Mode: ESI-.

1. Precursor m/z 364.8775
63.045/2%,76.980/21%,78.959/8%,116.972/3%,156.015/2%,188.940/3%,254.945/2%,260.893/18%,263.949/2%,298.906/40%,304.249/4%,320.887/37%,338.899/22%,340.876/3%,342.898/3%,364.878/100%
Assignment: Reads as inorganic or metal-containing ion. Estimated probability 0.80. Eluted at 986 s. Collision energy 40.

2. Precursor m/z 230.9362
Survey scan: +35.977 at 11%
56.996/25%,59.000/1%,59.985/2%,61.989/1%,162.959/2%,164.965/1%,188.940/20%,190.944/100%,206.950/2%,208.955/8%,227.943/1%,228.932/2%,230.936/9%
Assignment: Reads as inorganic or metal-containing ion. Estimated probability 0.80. Eluted at 986 s. Collision energy 40.

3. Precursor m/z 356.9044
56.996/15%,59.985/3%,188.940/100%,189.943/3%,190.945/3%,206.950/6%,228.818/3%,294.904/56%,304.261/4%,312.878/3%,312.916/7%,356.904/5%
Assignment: Reads as inorganic or metal-containing ion. Estimated probability 0.80. Eluted at 986 s. Collision energy 40.

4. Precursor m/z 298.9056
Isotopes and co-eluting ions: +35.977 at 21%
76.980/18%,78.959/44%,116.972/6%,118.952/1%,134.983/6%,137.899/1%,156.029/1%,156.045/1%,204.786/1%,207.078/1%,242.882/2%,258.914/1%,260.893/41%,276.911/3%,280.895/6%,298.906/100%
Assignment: Reads as inorganic or metal-containing ion. Estimated probability 0.80. Eluted at 986 s. Collision energy 40.

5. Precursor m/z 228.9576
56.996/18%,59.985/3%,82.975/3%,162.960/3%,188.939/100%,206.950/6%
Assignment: Reads as inorganic or metal-containing ion. Estimated probability 0.80. The spectrum may be mixed. Eluted at 986 s. Collision energy 40.

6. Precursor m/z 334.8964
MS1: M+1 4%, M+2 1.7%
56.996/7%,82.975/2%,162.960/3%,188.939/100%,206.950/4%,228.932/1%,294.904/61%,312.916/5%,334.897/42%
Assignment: Reads as inorganic or metal-containing ion. Estimated probability 0.80. Eluted at 987 s. Collision energy 40.

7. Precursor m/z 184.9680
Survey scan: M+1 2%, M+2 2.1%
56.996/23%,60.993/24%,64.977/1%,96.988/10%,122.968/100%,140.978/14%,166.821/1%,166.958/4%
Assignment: Mass differences fit CO2 to 140.978. Formula candidates: C3H6O5PS- (score 0.61, explains 70%). Top candidate: [M-H]- of C3H7O5PS. Assuming C3H6O5PS-: assigned ions: 166.958 C3H4O4PS-, 140.978 C2H6O3PS-. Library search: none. Eluted at 987 s. Collision energy 40.

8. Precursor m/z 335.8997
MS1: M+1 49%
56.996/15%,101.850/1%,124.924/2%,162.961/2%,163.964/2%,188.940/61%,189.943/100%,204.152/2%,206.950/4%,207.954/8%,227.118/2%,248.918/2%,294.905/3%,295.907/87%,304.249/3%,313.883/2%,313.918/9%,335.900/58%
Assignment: Reads as inorganic or metal-containing ion. Estimated probability 0.80. Eluted at 987 s. Collision energy 40.

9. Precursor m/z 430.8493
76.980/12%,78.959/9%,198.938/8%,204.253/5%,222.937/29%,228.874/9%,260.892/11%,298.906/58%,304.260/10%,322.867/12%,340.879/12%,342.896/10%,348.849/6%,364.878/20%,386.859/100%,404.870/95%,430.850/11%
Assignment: Reads as inorganic or metal-containing ion. Estimated probability 0.80. Eluted at 987 s. Collision energy 40.

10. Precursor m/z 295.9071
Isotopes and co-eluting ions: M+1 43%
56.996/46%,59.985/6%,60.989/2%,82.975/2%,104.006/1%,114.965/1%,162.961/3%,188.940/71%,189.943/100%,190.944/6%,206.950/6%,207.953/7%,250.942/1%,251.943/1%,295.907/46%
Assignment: Reads as inorganic or metal-containing ion. Estimated probability 0.80. Eluted at 987 s. Collision energy 40.

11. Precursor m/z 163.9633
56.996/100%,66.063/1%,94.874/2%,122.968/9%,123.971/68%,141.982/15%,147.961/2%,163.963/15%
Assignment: Reads as inorganic or metal-containing ion. Estimated probability 0.80. Eluted at 987 s. Collision energy 40.

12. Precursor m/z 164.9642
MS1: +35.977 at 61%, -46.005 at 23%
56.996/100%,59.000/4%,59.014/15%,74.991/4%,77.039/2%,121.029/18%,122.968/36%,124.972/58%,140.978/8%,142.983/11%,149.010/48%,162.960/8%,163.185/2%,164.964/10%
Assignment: No formula scored well. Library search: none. Eluted at 987 s. Collision energy 40.

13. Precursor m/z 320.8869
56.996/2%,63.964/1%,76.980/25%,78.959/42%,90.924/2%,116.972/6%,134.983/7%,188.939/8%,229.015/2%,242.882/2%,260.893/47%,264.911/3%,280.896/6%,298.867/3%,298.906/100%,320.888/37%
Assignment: Reads as inorganic or metal-containing ion. Estimated probability 0.80. Eluted at 987 s. Collision energy 40.

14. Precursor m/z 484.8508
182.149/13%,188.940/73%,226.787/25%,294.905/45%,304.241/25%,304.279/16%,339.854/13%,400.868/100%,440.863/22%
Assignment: Reads as inorganic or metal-containing ion. Estimated probability 0.80. Eluted at 988 s. Collision energy 40.

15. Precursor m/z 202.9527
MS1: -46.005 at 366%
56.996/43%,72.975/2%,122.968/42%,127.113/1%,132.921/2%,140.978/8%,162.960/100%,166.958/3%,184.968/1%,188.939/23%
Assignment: Reads as inorganic or metal-containing ion. Estimated probability 0.80. Eluted at 988 s. Collision energy 40.

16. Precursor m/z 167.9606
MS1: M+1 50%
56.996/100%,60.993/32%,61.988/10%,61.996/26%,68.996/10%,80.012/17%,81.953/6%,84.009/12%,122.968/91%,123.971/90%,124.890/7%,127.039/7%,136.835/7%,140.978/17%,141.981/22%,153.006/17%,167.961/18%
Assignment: Mass differences fit CO2 to 123.971. No formula scored well. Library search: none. Eluted at 988 s. Collision energy 40.

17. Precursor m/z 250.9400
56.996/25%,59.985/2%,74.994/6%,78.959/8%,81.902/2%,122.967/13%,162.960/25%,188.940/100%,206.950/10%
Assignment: Reads as inorganic or metal-containing ion. Estimated probability 0.80. Eluted at 988 s. Collision energy 40.

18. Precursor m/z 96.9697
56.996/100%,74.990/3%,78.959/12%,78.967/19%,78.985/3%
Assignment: Reads as inorganic or metal-containing ion. This scan alone may not settle the call. Estimated probability 0.78. The spectrum may be mixed. Eluted at 988 s. Collision energy 40.

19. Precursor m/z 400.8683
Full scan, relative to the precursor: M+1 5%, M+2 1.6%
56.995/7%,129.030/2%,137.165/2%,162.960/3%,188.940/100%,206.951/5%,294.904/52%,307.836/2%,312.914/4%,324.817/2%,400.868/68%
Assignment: Reads as inorganic or metal-containing ion. Estimated probability 0.80. Eluted at 989 s. Collision energy 40.

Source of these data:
MS platform: Thermo Q Exactive HF-X Orbitrap
Study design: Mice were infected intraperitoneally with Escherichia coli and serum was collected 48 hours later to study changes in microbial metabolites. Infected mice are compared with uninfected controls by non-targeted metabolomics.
Sample metadata: run type: pooled QC; method: negative ion data-dependent MS/MS; chromatography: HILIC; SeQuant ZIC- pHILIC (150 x 2.1mm,5um); material: Blood (serum)
Title: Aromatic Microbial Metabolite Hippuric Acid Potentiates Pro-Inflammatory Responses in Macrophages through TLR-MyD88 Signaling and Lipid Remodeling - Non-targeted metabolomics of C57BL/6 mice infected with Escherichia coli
